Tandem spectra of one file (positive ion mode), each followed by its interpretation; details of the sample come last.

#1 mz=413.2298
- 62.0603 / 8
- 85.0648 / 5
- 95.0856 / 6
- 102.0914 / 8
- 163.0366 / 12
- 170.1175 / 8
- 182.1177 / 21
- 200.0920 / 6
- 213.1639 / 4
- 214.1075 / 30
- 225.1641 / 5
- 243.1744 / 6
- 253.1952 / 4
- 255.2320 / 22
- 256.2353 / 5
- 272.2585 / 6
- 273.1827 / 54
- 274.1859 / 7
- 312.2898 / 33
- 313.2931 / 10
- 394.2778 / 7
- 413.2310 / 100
Composition C23H34NaO5+; not identified further. This scan alone may not settle the call. Retention time: 6.6 min.

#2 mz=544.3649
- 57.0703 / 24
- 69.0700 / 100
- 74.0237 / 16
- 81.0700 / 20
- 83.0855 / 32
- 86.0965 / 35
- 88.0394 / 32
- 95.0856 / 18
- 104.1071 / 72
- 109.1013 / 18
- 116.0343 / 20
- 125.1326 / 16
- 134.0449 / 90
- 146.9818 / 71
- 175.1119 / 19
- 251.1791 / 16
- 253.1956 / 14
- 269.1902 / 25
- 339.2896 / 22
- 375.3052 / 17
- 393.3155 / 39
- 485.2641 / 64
Best ion formula, uncertain: C32H50NO6+. This ion alone may not settle the call. Confidence 0.60. Retention time: 6.6 min.
Peaks: 393.3155 C28H41O+; 375.3052 C28H39+; 339.2896 C21H39O3+; 269.1902 C19H25O+; 253.1956 C19H25+; 251.1791 C19H23+; 175.1119 C12H15O+; 134.0449 C4H8NO4+; 125.1326 C9H17+; 116.0343 C4H6NO3+; 109.1013 C8H13+; 104.1071 C5H14NO+; 95.0856 C7H11+; 88.0394 C3H6NO2+; 86.0965 C5H12N+; 83.0855 C6H11+; 81.0700 C6H9+; 74.0237 C2H4NO2+; 69.0700 C5H9+; 57.0703 C4H9+

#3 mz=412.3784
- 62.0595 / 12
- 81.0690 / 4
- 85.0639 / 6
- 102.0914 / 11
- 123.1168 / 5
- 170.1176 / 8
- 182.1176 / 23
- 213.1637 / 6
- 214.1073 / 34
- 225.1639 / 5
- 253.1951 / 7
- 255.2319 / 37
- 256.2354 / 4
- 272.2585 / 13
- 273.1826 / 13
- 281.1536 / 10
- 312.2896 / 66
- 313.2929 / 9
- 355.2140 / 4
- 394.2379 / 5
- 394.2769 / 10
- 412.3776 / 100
Best ion formula, uncertain: C25H50NO3+. Confidence 0.67. Retention time: 6.6 min.
Ranked candidates for C25H49NO3 [M+H]+: CCCCCCCCCCCCCC(=O)OCCN1C(C)(C)CC(O)CC1(C)C (in silico), p=15%; none of these, p=85%
Peaks: 412.3776 C25H50NO3+ precursor; 312.2896 C19H38NO2+; 272.2585 C16H34NO2+; 255.2319 C16H31O2+; 213.1637 C16H21+; 182.1176 C10H16NO2+; 170.1176 C9H16NO2+; 123.1168 C9H15+; 102.0914 C5H12NO+; 85.0639 C5H9O+; 81.0690 C6H9+; 62.0595 C2H8NO+

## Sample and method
Source: Alternaria
Instrument: Q Exactive
Preparation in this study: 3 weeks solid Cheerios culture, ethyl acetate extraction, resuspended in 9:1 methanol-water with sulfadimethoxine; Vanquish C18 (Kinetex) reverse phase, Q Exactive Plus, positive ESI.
Extract: ethyl acetate
Method: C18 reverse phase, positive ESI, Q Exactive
Time: 3 weeks
Material: fungal culture extract
Data set: Chemical and Genetic Fungal Diversity
